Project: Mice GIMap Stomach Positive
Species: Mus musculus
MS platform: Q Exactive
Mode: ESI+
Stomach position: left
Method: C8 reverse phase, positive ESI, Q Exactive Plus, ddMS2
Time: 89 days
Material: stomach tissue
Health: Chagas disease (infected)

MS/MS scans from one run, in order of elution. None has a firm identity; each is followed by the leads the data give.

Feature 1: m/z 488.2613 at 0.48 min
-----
70.0651 (16) <C4H8N+>
83.0603 (17) <C4H7N2+>
84.0807 (20) <C5H10N+>
86.0963 (17) <C5H12N+>
110.0712 (100) <C5H8N3+>
137.0457 (18) <C5H5N4O+>
212.1180 (15) <C13H14N3+>
257.1395 (16) <C14H17N4O+>
285.1342 (27) <C15H17N4O2+>
488.2591 (47) <C23H34N7O5+ (precursor)>
-----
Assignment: Ion formula probably C23H34N7O5+.

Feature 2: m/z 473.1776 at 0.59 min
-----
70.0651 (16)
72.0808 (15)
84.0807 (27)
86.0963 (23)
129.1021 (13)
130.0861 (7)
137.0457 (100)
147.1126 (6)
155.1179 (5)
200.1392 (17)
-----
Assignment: Low-mass fragments fit 155.1179 C8H15N2O+, 147.1126 C6H15N2O2+, 137.0457 C5H5N4O+, 130.0861 C6H12NO2+, 129.1021 C6H13N2O+, 86.0963 C5H12N+, 84.0807 C5H10N+, 72.0808 C4H10N+, 70.0651 C4H8N+. Commonly read as 86.0963 (leucine or isoleucine immonium), 84.0807 (lysine or pipecolate immonium), 70.0651 (proline immonium), though other structures fit.

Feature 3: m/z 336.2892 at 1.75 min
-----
67.0544 (28) <C5H7+>
70.0651 (100) <C4H8N+>
72.0808 (65) <C4H10N+>
84.0444 (27) <C4H6NO+>
84.0807 (64) <C5H10N+>
86.0963 (90) <C5H12N+>
110.0710 (26)
116.0705 (29) <C5H10NO2+>
129.1020 (30)
159.1124 (64)
-----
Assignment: Ion formula probably C21H38NO2+. This ion alone may not settle the call.

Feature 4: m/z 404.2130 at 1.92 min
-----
70.0651 (28) <C4H8N+>
72.0807 (36) <C4H10N+>
86.0963 (100) <C5H12N+>
87.0552 (39) <C3H7N2O+>
110.0235 (45) <C5H4NO2+>
136.0616 (45) <C5H6N5+>
170.0449 (32) <C7H8NO4+>
173.1282 (66) <C8H17N2O2+>
187.0713 (39) <C7H11N2O4+>
204.0979 (63) <C7H14N3O4+>
-----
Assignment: Likely formula C16H29N5O7 ([M+H]+, ion C16H30N5O7+).

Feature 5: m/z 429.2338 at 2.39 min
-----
70.0651 (100) <C4H8N+>
72.0807 (11) <C4H10N+>
84.0806 (5) <C5H10N+>
86.0962 (42) <C5H12N+>
116.0704 (5) <C5H10NO2+>
129.1020 (3)
173.1282 (6) <C8H17N2O2+>
201.1230 (45) <C9H17N2O3+>
215.1387 (4)
229.1542 (22) <C11H21N2O3+>
-----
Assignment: Ion formula probably C19H33N4O7+. This ion alone may not settle the call.

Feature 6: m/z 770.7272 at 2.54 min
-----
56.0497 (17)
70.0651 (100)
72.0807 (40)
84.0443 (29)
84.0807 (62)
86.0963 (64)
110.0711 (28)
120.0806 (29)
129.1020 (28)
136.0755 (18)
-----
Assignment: Low-mass fragments fit 136.0755 C8H10NO+, 129.1020 C6H13N2O+, 120.0806 C8H10N+, 110.0711 C5H8N3+, 86.0963 C5H12N+, 84.0807 C5H10N+, 84.0443 C4H6NO+, 72.0807 C4H10N+, 70.0651 C4H8N+, 56.0497 C3H6N+. Commonly read as 136.0755 (tyrosine immonium), 120.0806 (phenylalanine immonium), 110.0711 (histidine immonium), though other structures fit.

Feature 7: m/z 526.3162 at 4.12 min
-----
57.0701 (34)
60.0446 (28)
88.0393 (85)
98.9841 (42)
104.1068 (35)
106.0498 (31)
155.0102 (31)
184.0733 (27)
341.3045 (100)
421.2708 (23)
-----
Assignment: Low-mass fragments fit 106.0498 C3H8NO3+, 104.1068 C5H14NO+, 88.0393 C3H6NO2+, 60.0446 C2H6NO+, 57.0701 C4H9+. Commonly read as 104.1068 (choline), though other structures fit. Tentative formulas, best first: C26H49NNaO6S+ (97% of fragment height).

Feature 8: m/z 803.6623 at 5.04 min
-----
60.0445 (3)
60.0809 (7) <C3H10N+>
71.0730 (3)
86.0963 (30) <C5H12N+>
98.9841 (3)
104.1070 (3)
124.9996 (21) <C2H6O4P+>
184.0731 (100) <C5H15NO4P+>
-----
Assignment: Ion formula probably C45H92N2O7P+. This ion alone may not settle the call.

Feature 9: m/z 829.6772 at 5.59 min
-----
60.0810 (7) <C3H10N+>
71.0729 (4)
86.0963 (30) <C5H12N+>
98.9841 (4)
104.1068 (3)
124.9997 (22) <C2H6O4P+>
184.0732 (100) <C5H15NO4P+>
-----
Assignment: Ion formula probably C47H94N2O7P+.

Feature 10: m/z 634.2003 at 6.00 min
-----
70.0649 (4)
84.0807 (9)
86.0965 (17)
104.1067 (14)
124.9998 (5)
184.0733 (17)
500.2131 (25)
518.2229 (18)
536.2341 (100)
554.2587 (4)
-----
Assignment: Low-mass fragments fit 104.1067 C5H14NO+, 86.0965 C5H12N+, 84.0807 C5H10N+.

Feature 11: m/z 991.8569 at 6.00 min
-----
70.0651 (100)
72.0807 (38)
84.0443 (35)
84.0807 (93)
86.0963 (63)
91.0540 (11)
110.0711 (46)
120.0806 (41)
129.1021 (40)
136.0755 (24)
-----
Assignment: Low-mass fragments fit 136.0755 C8H10NO+, 129.1021 C6H13N2O+, 120.0806 C8H10N+, 110.0711 C5H8N3+, 91.0540 C7H7+, 86.0963 C5H12N+, 84.0807 C5H10N+, 84.0443 C4H6NO+, 72.0807 C4H10N+, 70.0651 C4H8N+. Commonly read as 136.0755 (tyrosine immonium), 120.0806 (phenylalanine immonium), 110.0711 (histidine immonium), though other structures fit.

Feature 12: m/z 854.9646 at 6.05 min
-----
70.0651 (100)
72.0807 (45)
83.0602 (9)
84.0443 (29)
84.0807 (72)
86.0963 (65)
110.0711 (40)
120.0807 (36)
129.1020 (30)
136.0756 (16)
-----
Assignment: Low-mass fragments fit 136.0756 C8H10NO+, 129.1020 C6H13N2O+, 120.0807 C8H10N+, 110.0711 C5H8N3+, 86.0963 C5H12N+, 84.0807 C5H10N+, 84.0443 C4H6NO+, 83.0602 C4H7N2+, 72.0807 C4H10N+, 70.0651 C4H8N+. Commonly read as 136.0756 (tyrosine immonium), 120.0807 (phenylalanine immonium), 110.0711 (histidine immonium), though other structures fit.

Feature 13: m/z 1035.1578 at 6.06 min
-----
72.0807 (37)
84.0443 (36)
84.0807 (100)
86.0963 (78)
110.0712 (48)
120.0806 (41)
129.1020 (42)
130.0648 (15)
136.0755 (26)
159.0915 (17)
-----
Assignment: Low-mass fragments fit 159.0915 C10H11N2+, 136.0755 C8H10NO+, 130.0648 C9H8N+, 129.1020 C6H13N2O+, 120.0806 C8H10N+, 110.0712 C5H8N3+, 86.0963 C5H12N+, 84.0807 C5H10N+, 84.0443 C4H6NO+, 72.0807 C4H10N+. Commonly read as 159.0915 (tryptophan immonium), 136.0755 (tyrosine immonium), 130.0648 (indole methylene), though other structures fit.

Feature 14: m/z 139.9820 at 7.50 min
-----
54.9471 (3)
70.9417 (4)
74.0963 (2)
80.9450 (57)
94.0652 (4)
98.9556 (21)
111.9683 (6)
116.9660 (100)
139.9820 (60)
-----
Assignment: Reads as inorganic or metal-containing ion.
